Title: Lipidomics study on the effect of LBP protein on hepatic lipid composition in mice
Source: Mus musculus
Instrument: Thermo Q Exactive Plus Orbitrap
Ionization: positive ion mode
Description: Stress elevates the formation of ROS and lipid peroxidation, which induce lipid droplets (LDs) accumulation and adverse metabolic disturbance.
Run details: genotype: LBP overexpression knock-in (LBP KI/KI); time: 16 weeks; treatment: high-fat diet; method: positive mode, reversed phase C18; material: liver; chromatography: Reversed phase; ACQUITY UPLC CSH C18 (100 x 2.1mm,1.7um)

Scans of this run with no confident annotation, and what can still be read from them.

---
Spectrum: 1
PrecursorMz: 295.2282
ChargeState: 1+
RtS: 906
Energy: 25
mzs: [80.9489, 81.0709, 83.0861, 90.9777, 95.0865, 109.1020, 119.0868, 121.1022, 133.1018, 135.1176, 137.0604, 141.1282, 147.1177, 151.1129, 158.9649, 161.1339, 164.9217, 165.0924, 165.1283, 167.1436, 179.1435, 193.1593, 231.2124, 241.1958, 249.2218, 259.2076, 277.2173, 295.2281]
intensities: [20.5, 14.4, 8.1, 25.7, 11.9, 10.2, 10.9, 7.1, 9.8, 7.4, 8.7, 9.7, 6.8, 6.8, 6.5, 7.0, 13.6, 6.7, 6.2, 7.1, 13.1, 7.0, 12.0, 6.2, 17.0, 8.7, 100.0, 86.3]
Composition C18H31O3+; not identified further.

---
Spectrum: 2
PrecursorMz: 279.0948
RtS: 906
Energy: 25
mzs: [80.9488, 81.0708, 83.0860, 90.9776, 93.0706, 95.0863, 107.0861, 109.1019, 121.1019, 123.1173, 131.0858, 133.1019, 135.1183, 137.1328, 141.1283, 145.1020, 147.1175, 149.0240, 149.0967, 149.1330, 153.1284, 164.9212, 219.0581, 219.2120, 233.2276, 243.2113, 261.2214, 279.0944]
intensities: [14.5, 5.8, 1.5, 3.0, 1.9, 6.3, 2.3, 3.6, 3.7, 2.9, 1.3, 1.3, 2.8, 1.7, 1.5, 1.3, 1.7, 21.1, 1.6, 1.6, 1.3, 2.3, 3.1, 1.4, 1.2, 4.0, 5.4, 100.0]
Best ion formula, uncertain: C18H16OP+. This scan alone may not settle the call. The spectrum may be mixed.

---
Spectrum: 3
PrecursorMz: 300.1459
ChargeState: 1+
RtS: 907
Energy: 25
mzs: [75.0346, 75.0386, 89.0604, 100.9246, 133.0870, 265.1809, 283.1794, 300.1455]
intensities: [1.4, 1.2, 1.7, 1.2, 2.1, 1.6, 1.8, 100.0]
Best ion formula, uncertain: C14H22NO6+. This spectrum alone may not be enough to confirm it.

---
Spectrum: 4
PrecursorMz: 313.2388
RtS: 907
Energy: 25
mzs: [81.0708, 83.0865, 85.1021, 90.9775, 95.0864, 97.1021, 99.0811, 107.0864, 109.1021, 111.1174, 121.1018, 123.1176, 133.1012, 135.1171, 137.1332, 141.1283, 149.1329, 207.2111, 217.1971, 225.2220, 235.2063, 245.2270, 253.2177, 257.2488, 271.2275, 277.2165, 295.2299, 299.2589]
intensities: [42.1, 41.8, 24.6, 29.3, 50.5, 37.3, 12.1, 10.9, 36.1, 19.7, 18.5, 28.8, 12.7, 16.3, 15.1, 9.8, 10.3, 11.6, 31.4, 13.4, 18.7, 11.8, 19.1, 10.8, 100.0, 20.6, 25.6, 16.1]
Composition C18H33O4+; not identified further. The spectrum may be mixed.
Annotated peaks: 295.2299 = C18H31O3+ (loss of H2O); 257.2488 = C16H33O2+ (loss of C2O2); 253.2177 = C16H29O2+ (loss of C2H4O2); 217.1971 = C16H25+ (loss of C2H8O4); 149.1329 = C11H17+; 141.1283 = C9H17O+; 137.1332 = C10H17+; 135.1171 = C10H15+; 123.1176 = C9H15+; 121.1018 = C9H13+; 111.1174 = C8H15+; 109.1021 = C8H13+; 107.0864 = C8H11+; 99.0811 = C6H11O+; 97.1021 = C7H13+; 95.0864 = C7H11+; 85.1021 = C6H13+; 83.0865 = C6H11+; 81.0708 = C6H9+

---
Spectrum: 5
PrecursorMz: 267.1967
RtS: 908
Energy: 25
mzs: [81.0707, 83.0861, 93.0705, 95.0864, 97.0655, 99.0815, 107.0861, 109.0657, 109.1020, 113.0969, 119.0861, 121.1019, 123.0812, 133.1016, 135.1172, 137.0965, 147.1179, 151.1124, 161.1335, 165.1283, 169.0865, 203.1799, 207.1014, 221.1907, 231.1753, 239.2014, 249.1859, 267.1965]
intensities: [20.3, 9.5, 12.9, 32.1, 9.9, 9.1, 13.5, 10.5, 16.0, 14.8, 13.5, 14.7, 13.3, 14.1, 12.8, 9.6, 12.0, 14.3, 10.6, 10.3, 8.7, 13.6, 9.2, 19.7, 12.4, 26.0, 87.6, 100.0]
Composition C16H27O3+; not identified further.
Annotated peaks: 267.1965 = precursor; 231.1753 = C16H23O+ (loss of 2 H2O); 169.0865 = C9H13O3+ (loss of C7H14); 165.1283 = C11H17O+; 161.1335 = C12H17+; 151.1124 = C10H15O+; 147.1179 = C11H15+; 137.0965 = C9H13O+; 135.1172 = C10H15+; 133.1016 = C10H13+; 123.0812 = C8H11O+; 121.1019 = C9H13+; 119.0861 = C9H11+; 113.0969 = C7H13O+; 109.1020 = C8H13+; 109.0657 = C7H9O+; 107.0861 = C8H11+; 99.0815 = C6H11O+; 97.0655 = C6H9O+; 95.0864 = C7H11+; 93.0705 = C7H9+; 83.0861 = C6H11+; 81.0707 = C6H9+

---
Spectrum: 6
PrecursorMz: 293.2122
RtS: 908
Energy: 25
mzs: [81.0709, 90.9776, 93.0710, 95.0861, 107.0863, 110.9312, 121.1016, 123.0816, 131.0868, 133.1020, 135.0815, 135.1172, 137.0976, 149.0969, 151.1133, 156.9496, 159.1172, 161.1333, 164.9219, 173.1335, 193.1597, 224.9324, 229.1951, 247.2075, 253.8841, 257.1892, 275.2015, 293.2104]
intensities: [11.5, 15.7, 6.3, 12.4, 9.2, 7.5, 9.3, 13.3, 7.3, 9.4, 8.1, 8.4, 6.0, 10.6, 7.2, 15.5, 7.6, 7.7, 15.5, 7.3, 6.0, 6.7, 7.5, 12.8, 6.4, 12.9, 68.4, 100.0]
Mass differences fit H2O to 275.2015, CH2O2 to 247.2075. Fragments with one fitting formula: 173.1335 C13H17+, 161.1333 C12H17+, 151.1133 C10H15O+, 137.0976 C9H13O+, 135.0815 C9H11O+, 133.1020 C10H13+, 131.0868 C10H11+, 123.0816 C8H11O+, 121.1016 C9H13+, 107.0863 C8H11+, 95.0861 C7H11+, 93.0710 C7H9+, 81.0709 C6H9+.

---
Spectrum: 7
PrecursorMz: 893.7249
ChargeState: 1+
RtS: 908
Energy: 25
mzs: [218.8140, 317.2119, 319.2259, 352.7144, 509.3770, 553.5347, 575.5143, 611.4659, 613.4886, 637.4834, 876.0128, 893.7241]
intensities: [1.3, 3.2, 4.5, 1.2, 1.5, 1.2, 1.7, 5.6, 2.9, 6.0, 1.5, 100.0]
Best ion formula, uncertain: C55H98NaO7+.
Annotated peaks: 893.7241 = precursor; 637.4834 = C39H66NaO5+; 613.4886 = C39H65O5+; 553.5347 = C37H70NaO+; 319.2259 = C18H32NaO3+; 317.2119 = C18H30NaO3+

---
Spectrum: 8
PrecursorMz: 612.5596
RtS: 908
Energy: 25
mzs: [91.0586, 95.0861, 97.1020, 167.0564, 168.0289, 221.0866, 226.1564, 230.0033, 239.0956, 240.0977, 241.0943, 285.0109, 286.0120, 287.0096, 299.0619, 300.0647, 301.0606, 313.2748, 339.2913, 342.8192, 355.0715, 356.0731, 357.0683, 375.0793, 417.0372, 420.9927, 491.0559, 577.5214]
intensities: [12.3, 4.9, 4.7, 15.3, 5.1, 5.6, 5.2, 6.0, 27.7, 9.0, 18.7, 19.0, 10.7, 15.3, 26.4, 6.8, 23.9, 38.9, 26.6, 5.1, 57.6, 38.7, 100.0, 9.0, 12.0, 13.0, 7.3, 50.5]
Composition C37H74NO5+; not identified further. Some main peaks are unassigned, so the spectrum may be mixed. The spectrum may be mixed.
